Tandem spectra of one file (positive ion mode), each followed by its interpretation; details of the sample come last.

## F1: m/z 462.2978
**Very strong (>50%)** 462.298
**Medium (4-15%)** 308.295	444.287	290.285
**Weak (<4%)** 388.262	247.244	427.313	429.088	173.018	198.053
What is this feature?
Losses from the precursor: H2O to 444.287. Candidate ion formulas, none certain: C23H45NO6P+ 0.76. If right, neutral C23H44NO6P, [M+H]+. Assuming C23H45NO6P+: fragments: 444.287 C23H43NO5P+, 388.262 C20H39NO4P+, 308.295 C20H38NO+, 290.285 C20H36N+, 198.053 C5H13NO5P+. It comes off at 1.6 min.

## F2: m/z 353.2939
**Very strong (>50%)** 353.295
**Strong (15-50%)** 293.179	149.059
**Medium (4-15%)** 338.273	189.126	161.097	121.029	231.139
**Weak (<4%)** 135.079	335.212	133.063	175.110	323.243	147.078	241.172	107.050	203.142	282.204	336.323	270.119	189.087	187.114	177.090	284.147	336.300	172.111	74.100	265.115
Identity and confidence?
Low-mass fragments fit 107.050 C7H7O+. It comes off at 1.7 min.

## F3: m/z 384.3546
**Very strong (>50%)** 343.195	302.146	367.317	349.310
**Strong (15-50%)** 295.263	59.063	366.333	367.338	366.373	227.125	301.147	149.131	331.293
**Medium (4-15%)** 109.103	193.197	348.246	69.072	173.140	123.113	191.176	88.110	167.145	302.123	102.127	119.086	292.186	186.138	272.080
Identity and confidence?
Low-mass fragments fit 119.086 C9H11+, 102.127 C6H16N+. It comes off at 1.7 min.

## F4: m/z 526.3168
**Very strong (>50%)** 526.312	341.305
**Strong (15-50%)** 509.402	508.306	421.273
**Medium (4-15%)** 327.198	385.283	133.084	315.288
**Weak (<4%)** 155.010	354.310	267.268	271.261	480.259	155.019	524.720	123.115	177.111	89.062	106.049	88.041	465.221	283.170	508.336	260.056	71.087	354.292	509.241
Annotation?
Tentatively the lipid LPS 18:0 (C24H48NO9P, [M+H]+). It comes off at 1.8 min.
Peak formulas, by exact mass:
155.010 = C3H8O5P+
267.268 = C18H35O+
271.261 = C17H35O2+
315.288 = C19H39O3+
341.305 = C21H41O3+
421.273 = C21H42O6P+
508.306 = C24H47NO8P+
526.312 = C24H49NO9P+ precursor

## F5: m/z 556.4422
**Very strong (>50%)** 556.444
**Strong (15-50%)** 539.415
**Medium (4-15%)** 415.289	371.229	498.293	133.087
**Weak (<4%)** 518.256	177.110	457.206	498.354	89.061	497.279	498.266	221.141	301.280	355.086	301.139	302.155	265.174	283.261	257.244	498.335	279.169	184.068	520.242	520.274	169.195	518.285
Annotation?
[M+NH4]+ of C28H58O9; a weak lead is Octaethylene glycol monododecyl ether, CCCCCCCCCCCCOCCOCCOCCOCCOCCOCCOCCOCCO or something close to it. Likely class: Organooxygen compounds. It comes off at 1.8 min.
Peak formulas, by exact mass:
89.061 = C4H9O2+
133.087 = C6H13O3+
169.195 = C12H25+
283.261 = C18H35O2+
371.229 = C16H35O9+
539.415 = C28H59O9+
556.444 = C28H62NO9+ precursor
Candidates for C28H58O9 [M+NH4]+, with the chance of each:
0.67 Octaethylene glycol monododecyl ether, CCCCCCCCCCCCOCCOCCOCCOCCOCCOCCOCCOCCO
0.33 not listed

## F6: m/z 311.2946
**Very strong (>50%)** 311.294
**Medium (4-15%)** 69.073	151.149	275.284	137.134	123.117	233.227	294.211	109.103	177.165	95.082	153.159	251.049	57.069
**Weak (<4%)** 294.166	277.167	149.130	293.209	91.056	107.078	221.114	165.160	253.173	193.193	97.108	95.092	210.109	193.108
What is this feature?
Tentative composition C20H39O2+. It comes off at 1.8 min.

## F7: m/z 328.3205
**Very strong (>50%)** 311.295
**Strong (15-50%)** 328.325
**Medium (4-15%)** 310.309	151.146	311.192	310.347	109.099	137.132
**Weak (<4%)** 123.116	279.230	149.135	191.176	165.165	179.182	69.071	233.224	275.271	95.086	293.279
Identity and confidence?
Tentative composition C20H42NO2+. This ion alone may not settle the call. It comes off at 1.8 min.
Peak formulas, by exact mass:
137.132 = C10H17+
310.309 = C20H40NO+
311.295 = C20H39O2+

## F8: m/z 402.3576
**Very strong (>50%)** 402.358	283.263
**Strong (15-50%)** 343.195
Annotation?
Tentative composition C23H48NO4+. A better scan would help confirm this. It comes off at 1.8 min.
Peak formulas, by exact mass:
283.263 = C18H35O2+
402.358 = C23H48NO4+ precursor

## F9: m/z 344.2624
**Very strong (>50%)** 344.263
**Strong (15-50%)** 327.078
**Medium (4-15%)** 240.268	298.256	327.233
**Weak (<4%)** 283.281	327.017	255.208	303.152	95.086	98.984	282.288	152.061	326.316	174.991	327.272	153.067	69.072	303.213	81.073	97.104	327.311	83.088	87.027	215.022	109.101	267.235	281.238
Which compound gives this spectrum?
Likely formula C19H37NO2S ([M+H]+, ion C19H38NO2S+). It comes off at 1.9 min.

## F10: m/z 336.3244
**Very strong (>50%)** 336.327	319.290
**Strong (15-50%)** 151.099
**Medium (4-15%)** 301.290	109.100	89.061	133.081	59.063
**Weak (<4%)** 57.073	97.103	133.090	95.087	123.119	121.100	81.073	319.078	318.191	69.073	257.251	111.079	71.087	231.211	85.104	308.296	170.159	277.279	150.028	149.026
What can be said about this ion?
Tentative composition C22H42NO+. It comes off at 1.9 min.

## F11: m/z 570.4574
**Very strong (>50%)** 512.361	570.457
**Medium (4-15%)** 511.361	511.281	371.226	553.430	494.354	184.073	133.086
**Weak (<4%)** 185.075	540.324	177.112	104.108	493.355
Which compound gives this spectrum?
Likely formula C29H60O9 ([M+NH4]+, ion C29H64NO9+). It comes off at 1.9 min.

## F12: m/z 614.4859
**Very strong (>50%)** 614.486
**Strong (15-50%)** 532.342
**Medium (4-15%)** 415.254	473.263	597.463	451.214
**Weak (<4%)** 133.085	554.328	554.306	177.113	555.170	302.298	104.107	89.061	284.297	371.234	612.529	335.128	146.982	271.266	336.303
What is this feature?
Tentative composition C31H68NO10+. A better scan would help confirm this. It comes off at 1.9 min.

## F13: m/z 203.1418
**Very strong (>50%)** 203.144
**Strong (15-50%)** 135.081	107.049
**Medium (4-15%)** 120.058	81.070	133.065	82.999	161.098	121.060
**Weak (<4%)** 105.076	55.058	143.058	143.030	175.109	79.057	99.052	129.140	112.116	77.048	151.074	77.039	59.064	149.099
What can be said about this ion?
Low-mass fragments fit 81.070 C6H9+. It comes off at 1.9 min.

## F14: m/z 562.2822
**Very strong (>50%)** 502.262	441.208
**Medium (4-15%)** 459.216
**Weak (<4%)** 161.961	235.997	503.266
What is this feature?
Losses from the precursor: C2H4O2 to 502.262. Candidate ion formulas, none certain: C33H40NO7+ 0.33. It comes off at 2.1 min.

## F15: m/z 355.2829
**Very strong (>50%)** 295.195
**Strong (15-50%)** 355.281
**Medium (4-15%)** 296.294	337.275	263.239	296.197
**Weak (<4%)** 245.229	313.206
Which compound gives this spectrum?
Tentative composition C21H39O4+. A better scan would help confirm this. Much of the strong signal is not assigned to this ion. It comes off at 2.2 min.

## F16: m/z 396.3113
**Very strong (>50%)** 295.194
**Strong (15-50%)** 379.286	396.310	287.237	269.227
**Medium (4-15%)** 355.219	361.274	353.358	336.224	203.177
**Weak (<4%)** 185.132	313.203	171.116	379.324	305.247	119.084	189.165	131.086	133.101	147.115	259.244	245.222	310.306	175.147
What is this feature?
The ion is C23H42NO4+. It comes off at 2.2 min.

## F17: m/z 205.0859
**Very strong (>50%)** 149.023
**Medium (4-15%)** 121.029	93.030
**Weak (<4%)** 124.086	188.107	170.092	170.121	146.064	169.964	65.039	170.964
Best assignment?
Likely Monobutyl phthalate, CCCCOC(=O)c1ccccc1C(=O)O or a close isomer (C12H14O4, [M+H-H2O]+). It comes off at 2.3 min.
Peak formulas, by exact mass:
121.029 = C7H5O2+
149.023 = C8H5O3+
Candidates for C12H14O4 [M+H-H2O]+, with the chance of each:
0.38 Monobutyl phthalate, CCCCOC(=O)c1ccccc1C(=O)O
0.62 not listed

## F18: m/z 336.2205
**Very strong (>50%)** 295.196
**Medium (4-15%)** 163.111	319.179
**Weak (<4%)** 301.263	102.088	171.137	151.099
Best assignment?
Candidate ion formulas, none certain: C16H34NO4S+ 0.48. It comes off at 2.3 min.

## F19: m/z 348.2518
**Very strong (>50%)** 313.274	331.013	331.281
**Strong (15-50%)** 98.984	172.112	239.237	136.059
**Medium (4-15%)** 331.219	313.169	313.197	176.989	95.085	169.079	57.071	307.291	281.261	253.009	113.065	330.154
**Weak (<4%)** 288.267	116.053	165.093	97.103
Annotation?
Low-mass fragments fit 172.112 C12H14N+, 95.085 C7H11+. It comes off at 2.3 min.

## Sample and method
Organism or sample type: Mus musculus
Material: dorsal root ganglia
Strain: C57BL/6
Time: 24 weeks of age
Treatment: high-fat diet plus streptozotocin
Study: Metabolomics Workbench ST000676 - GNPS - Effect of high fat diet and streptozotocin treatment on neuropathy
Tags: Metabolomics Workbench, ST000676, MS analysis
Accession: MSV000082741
